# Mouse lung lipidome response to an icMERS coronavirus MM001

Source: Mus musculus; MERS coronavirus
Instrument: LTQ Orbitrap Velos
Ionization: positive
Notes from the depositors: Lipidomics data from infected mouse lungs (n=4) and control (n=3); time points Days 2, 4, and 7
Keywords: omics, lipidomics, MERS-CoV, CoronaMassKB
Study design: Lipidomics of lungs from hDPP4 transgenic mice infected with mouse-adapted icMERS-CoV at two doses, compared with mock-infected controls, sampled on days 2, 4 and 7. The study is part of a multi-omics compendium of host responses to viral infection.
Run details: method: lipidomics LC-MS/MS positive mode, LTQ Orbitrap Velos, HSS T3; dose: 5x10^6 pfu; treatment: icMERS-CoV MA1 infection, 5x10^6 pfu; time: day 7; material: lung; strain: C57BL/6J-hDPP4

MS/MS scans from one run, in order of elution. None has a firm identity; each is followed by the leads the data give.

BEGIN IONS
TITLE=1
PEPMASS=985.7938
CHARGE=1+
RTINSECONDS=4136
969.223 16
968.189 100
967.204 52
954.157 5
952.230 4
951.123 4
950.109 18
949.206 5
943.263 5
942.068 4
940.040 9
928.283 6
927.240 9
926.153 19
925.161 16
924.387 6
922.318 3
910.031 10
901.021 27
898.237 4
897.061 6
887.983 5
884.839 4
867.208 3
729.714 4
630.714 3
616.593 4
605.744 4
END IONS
Tentative composition C63H105N2O6+. Another ion of the same compound would help confirm this.

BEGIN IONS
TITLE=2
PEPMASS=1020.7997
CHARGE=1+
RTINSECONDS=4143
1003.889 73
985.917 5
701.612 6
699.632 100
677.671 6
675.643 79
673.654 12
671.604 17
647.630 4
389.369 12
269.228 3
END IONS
Tentative composition C67H106NO6+.
Assigned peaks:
- m/z 675.643 C48H83O+
- m/z 699.632 C46H83O4+
- m/z 701.612 C45H81O5+

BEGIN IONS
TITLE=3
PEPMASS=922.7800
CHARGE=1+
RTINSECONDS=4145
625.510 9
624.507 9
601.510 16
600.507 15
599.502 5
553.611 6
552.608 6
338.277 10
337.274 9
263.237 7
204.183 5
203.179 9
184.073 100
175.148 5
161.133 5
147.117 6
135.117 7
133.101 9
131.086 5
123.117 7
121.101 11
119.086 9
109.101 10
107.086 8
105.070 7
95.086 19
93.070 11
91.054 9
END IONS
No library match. Formula: undetermined. Small ions: 161.133 C12H17+, 147.117 C11H15+, 135.117 C10H15+, 133.101 C10H13+, 123.117 C9H15+, 121.101 C9H13+, 119.086 C9H11+, 109.101 C8H13+, 107.086 C8H11+, 105.070 C8H9+, 95.086 C7H11+, 93.070 C7H9+, 91.054 C7H7+.

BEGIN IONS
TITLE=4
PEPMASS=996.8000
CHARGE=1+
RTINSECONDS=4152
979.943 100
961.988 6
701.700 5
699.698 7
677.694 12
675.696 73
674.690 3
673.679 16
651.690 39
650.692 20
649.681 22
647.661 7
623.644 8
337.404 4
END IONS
Ion formula C65H106NO6+; adduct and structure open. A better scan would help confirm this.

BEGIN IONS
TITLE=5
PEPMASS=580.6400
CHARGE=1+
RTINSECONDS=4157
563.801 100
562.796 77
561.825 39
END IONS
Reads as inorganic or metal-containing ion. (p = 0.80)

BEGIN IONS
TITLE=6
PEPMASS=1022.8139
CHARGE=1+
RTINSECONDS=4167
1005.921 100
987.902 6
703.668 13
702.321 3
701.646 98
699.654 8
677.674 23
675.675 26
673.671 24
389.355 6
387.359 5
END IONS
Tentative composition C67H108NO6+.

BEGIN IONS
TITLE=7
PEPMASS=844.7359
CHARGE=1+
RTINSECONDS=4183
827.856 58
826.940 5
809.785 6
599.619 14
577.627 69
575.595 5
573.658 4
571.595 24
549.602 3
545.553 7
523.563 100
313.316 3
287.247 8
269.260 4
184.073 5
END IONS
Ion formula C53H98NO6+; adduct and structure open. A better scan would help confirm this.

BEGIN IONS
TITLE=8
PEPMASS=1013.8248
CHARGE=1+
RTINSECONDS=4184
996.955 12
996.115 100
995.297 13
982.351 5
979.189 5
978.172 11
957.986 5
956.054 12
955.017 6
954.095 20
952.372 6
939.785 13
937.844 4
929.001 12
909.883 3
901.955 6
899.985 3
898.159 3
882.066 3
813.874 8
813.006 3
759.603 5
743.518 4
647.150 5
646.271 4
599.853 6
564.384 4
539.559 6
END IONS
Tentative composition C65H109N2O6+. Another ion of the same compound would help confirm this.
